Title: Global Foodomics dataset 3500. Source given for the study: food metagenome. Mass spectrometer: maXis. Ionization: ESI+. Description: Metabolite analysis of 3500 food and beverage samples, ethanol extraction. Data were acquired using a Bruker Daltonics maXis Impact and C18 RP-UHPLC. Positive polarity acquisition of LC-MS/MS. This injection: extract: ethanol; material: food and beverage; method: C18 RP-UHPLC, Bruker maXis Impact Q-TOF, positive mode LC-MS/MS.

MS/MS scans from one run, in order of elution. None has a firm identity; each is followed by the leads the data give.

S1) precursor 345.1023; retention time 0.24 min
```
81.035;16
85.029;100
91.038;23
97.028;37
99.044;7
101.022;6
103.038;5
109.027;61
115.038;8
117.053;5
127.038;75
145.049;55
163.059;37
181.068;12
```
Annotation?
By mass alone: 117.053 C5H9O3+, 115.038 C5H7O3+, 103.038 C4H7O3+, 91.038 C3H7O3+, 85.029 C4H5O2+. No formula scored well. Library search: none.

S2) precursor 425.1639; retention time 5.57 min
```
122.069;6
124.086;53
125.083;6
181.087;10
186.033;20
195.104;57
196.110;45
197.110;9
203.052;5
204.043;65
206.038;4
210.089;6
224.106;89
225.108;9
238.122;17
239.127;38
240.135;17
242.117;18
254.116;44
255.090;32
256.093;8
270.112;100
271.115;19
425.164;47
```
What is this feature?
Formula candidates: C22H25N4O3S+ 0.18. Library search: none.

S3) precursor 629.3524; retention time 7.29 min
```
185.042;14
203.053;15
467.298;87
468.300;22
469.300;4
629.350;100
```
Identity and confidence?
Tentatively CCCCCCCCC=CCCCCCCCC(=O)OCC1OC(OC2(CO)OC(CO)C(O)C2O)C(O)C(O)C1O or a related isomer (C30H54O12, [M+Na]+).
Candidates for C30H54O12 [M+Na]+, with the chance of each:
  CCCCCCCCC=CCCCCCCCC(=O)OCC1OC(CO)(OC2OC(CO)C(O)C(O)C2O)C(O)C1O 12%
  CCCCCCCCC=CCCCCCCCC(=O)OCC1OC(OC2OC(CO)C(O)C(O)C2O)C(O)C(O)C1O 6%
  CCCCCCCCC=CCCCCCCCC(=O)OC1C(O)C(CO)OC1(CO)OC1OC(CO)C(O)C(O)C1O 6%
  CCCCCCCCC=CCCCCCCCC(=O)OCC1OC(OC2(CO)OC(CO)C(O)C2O)C(O)C(O)C1O 6%
  CCCCCCCCC=CCCCCCCCC(=O)OCC1(OC2OC(CO)C(O)C(O)C2O)OC(CO)C(O)C1O 4%
  none of these 66%

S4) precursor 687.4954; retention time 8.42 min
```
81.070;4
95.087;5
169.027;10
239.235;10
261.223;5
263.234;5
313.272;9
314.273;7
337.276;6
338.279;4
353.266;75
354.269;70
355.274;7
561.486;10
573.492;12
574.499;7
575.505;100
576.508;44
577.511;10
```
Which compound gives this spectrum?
Tentative composition C38H72O8P+.
Peak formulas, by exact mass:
  81.070 = C6H9+
  239.235 = C16H31O+
  263.234 = C18H31O+
  313.272 = C19H37O3+
  353.266 = C21H37O4+
  561.486 = C36H65O4+
  573.492 = C34H70O4P+
Candidates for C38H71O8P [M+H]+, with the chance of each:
  CCCCCC=CCC=CCCCCCCCC(=O)OC(COC(=O)CCCCCCCCCCCCCCC)COP(=O)(O)OC 15%
  CCCCC=CCCCCCCCCCC(=O)OC(COC(=O)CCCCCCCCCC=CCCCCCC)COP(=O)(O)OC 13%
  CCCCC=CCC=CCCCCCCCC(=O)OC(COC(=O)CCCCCCCCCCCCCCCC)COP(=O)(O)OC 8%
  CCCCC=CCCCCCCCC(=O)OCC(COP(=O)(O)OC)OC(=O)CCCCCCCCCC=CCCCCCCCC 8%
  CCCCCCC=CCC=CCCCCCCCC(=O)OC(COC(=O)CCCCCCCCCCCCCC)COP(=O)(O)OC 5%
  none of these 51%

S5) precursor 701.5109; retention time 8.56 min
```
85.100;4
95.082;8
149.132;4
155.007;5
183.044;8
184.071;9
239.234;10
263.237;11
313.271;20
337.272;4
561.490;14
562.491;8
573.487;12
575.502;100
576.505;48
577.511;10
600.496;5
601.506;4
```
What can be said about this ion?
Tentatively 1-palmitoyl-2-linoleoyl-glycero-3-phosphoethanol, CCCCCC=CCC=CCCCCCCCC(=O)OC(COC(=O)CCCCCCCCCCCCCCC)COP(=O)(O)OCC or a related isomer (C39H73O8P, [M+H]+). Likely class: Glycerophospholipids.
Peak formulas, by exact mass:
  85.100 = C6H13+
  149.132 = C11H17+
  183.044 = C12H7O2+
  239.234 = C16H31O+
  263.237 = C18H31O+
  313.271 = C19H37O3+
  337.272 = C21H37O3+
  573.487 = C37H65O4+
  575.502 = C37H67O4+
Candidates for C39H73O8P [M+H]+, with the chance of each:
  1-palmitoyl-2-linoleoyl-glycero-3-phosphoethanol, CCCCCC=CCC=CCCCCCCCC(=O)OC(COC(=O)CCCCCCCCCCCCCCC)COP(=O)(O)OCC 54%
  CCCCCC=CCC=CCCCCCCCC(=O)OCC(COP(=O)(O)OCC)OC(=O)CCCCCCCCCCCCCCC 13%
  CCCCCC=CCC=CCCCCCCCC(=O)OC(COC(=O)C(C)CCCCCCCCCCCCC)COP(=O)(O)OCC 3%
  none of these 30%

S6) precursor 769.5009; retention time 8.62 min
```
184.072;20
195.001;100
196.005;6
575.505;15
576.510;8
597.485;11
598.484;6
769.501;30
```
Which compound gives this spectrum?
C40H75NaO10P+; most likely C40H75O10P as [M+Na]+. No structure assigned. Likely class: Glycerophospholipids.
Peak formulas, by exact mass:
  195.001 = C3H9NaO6P+
  575.505 = C37H67O4+
  769.501 = C40H75NaO10P+ precursor

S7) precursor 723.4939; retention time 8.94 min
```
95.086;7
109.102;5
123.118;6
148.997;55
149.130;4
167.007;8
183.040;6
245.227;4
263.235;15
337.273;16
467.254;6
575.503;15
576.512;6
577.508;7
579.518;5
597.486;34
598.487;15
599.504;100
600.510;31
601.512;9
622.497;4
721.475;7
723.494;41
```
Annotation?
C41H72O8P+; most likely C41H71O8P as [M+H]+. No structure assigned. A better scan would help confirm this.
Peak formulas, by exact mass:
  95.086 = C7H11+
  149.130 = C11H17+
  183.040 = C5H12O5P+
  263.235 = C18H31O+
  337.273 = C21H37O3+
  467.254 = C25H40O6P+
  575.503 = C37H67O4+
  599.504 = C39H67O4+
  723.494 = C41H72O8P+ precursor
Candidates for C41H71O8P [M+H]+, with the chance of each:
  CCC=CCC=CCC=CCCCCCCCC(=O)OC(COC(=O)CCCCCCCC=CCC=CCCCCC)COP(=O)(O)OCC 38%
  none of these 62%

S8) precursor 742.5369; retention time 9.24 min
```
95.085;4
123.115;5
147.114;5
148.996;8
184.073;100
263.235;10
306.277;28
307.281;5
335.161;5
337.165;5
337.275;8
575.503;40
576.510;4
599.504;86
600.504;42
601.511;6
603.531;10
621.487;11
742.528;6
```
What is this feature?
Composition C41H77NO8P+; not identified further. Likely class: Glycerophospholipids. A better scan would help confirm this.
Peak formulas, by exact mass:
  95.085 = C7H11+
  123.115 = C9H15+
  263.235 = C18H31O+
  306.277 = C20H36NO+
  575.503 = C37H67O4+
  599.504 = C39H67O4+
  601.511 = C39H69O4+
  603.531 = C39H71O4+
  742.528 = C41H77NO8P+ precursor

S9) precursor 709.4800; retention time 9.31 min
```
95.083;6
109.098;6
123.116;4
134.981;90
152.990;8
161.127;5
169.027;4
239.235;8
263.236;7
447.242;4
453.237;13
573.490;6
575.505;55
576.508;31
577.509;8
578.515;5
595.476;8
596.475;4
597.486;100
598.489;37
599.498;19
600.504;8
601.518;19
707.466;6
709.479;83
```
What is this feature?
C38H71NaO8P+; most likely C38H71O8P as [M+Na]+. No structure assigned.
Peak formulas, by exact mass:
  123.116 = C9H15+
  134.981 = CH5NaO4P+
  239.235 = C16H31O+
  263.236 = C18H31O+
  447.242 = C20H41NaO7P+
  453.237 = C22H39NaO6P+
  575.505 = C37H67O4+
  599.498 = C37H68NaO4+
  601.518 = C37H70NaO4+
  709.479 = C38H71NaO8P+ precursor
Candidates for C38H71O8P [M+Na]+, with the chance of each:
  CCCCCC=CCC=CCCCCCCCC(=O)OC(COC(=O)CCCCCCCCCCCCCCC)COP(=O)(O)OC 30%
  CCCCCC=CCC=CCCCCCCCC(=O)OCC(COP(=O)(O)OC)OC(=O)CCCCCCCCCCCCCCC (in silico) 4%
  CCCCC=CCCCCCCCC(=O)OCC(COP(=O)(O)OC)OC(=O)CCCCCCCCCC=CCCCCCCCC 3%
  none of these 63%

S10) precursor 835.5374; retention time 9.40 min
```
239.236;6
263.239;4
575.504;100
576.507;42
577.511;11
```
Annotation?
Tentatively the lipid PI 34:2 (C43H79O13P, [M+H]+).
Peak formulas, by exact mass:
  239.236 = C16H31O+
  575.504 = C37H67O4+

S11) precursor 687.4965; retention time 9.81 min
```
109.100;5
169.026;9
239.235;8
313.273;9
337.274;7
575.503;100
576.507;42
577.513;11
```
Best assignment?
C38H72O8P+; most likely C38H71O8P as [M+H]+. No structure assigned. Likely class: Glycerophospholipids.
Peak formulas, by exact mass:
  109.100 = C8H13+
  239.235 = C16H31O+
  313.273 = C19H37O3+
  337.274 = C21H37O3+
  575.503 = C37H67O4+
Candidates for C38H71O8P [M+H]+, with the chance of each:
  CCCCCC=CCC=CCCCCCCCC(=O)OC(COC(=O)CCCCCCCCCCCCCCC)COP(=O)(O)OC 30%
  CCCCCC=CCC=CCCCCCCCC(=O)OCC(COP(=O)(O)OC)OC(=O)CCCCCCCCCCCCCCC (in silico) 4%
  none of these 66%

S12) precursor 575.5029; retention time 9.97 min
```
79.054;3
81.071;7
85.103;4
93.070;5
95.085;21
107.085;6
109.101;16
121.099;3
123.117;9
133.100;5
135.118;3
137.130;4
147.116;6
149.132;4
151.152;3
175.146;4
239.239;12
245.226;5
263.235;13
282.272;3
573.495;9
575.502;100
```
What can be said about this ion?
C37H67O4+; most likely C37H68O5 as [M+H-H2O]+. No structure assigned. Likely class: Glycerolipids.
Peak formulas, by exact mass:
  79.054 = C6H7+
  81.071 = C6H9+
  93.070 = C7H9+
  95.085 = C7H11+
  107.085 = C8H11+
  109.101 = C8H13+
  123.117 = C9H15+
  133.100 = C10H13+
  147.116 = C11H15+
  149.132 = C11H17+
  175.146 = C13H19+
  245.226 = C18H29+
  263.235 = C18H31O+

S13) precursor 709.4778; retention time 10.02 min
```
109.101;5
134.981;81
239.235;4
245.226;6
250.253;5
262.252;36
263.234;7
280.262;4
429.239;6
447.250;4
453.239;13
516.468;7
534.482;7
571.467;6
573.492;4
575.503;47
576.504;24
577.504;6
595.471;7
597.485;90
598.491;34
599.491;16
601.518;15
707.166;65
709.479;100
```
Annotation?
Tentative composition C38H71NaO8P+.

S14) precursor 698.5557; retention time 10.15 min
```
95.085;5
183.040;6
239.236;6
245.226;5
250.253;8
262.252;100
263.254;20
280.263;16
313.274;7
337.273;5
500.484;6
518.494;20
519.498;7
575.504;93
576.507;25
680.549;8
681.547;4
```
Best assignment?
Tentatively the lipid HexCer 34:2;O2 (C40H75NO8, [M+H]+).
Peak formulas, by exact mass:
  95.085 = C7H11+
  239.236 = C16H31O+
  245.226 = C18H29+
  250.253 = C17H32N+
  262.252 = C18H32N+
  280.263 = C18H34NO+
  313.274 = C19H37O3+
  337.273 = C21H37O3+
  500.484 = C34H62NO+
  518.494 = C34H64NO2+
  575.504 = C37H67O4+

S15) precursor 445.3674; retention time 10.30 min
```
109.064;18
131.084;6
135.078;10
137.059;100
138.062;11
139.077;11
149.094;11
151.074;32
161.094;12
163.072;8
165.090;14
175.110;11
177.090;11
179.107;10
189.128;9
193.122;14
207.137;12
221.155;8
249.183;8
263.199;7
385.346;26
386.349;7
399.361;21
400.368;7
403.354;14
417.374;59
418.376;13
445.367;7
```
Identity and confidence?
Tentative composition C29H49O3+.
Peak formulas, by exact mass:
  109.064 = C7H9O+
  131.084 = C10H11+
  135.078 = C9H11O+
  137.059 = C8H9O2+
  149.094 = C10H13O+
  151.074 = C9H11O2+
  161.094 = C11H13O+
  165.090 = C10H13O2+
  175.110 = C12H15O+
  177.090 = C11H13O2+
  193.122 = C12H17O2+
  207.137 = C13H19O2+
  249.183 = C16H25O2+
  263.199 = C17H27O2+
  385.346 = C27H45O+ loss of C2H4O2
  399.361 = C28H47O+ loss of CH2O2
  403.354 = C27H47O2+ loss of C2H2O
  445.367 = C29H49O3+ precursor

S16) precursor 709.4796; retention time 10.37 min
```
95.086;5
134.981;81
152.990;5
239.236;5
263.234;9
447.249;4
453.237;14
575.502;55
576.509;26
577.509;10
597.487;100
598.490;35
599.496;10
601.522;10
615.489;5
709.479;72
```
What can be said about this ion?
Composition C38H71NaO8P+; not identified further. Likely class: Glycerophospholipids.
Peak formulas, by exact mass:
  95.086 = C7H11+
  134.981 = CH5NaO4P+
  152.990 = CH7NaO5P+
  239.236 = C16H31O+
  453.237 = C22H39NaO6P+
  709.479 = C38H71NaO8P+ precursor

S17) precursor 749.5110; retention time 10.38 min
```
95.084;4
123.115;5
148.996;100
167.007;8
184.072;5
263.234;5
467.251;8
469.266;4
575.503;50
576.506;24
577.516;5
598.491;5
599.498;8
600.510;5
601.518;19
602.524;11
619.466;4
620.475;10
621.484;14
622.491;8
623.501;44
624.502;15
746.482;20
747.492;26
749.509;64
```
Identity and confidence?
C41H75NaO8P+; most likely C41H75O8P as [M+Na]+. No structure assigned. A better scan would help confirm this.
Peak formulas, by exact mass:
  95.084 = C7H11+
  123.115 = C9H15+
  148.996 = C2H7NaO4P+
  167.007 = C2H9NaO5P+
  575.503 = C37H67O4+
  749.509 = C41H75NaO8P+ precursor
Candidates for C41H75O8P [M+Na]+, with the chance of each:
  CCCCCC=CCC=CCCCCCCCC(=O)OC(COC(=O)CCCCCCCC=CCCCCCCCC)COP(=O)(O)OCC 30%
  CCCCCC=CCC=CCC=CCCCCCCC(=O)OC(COC(=O)CCCCCCCCCCCCCCC)COP(=O)(O)OCC 7%
  none of these 63%

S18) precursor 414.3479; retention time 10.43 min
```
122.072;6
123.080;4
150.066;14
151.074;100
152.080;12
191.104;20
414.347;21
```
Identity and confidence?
Formula candidates: C26H44N3O+ 0.60. Top candidate: [M+H]+ of C26H43N3O. Under C26H44N3O+: peaks explained: 150.066 C7H8N3O+, 123.080 C8H11O+. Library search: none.

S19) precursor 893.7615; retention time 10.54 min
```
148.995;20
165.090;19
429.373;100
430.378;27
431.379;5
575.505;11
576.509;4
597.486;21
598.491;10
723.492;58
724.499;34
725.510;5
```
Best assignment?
Composition C58H101O6+; not identified further. A better scan would help confirm this.
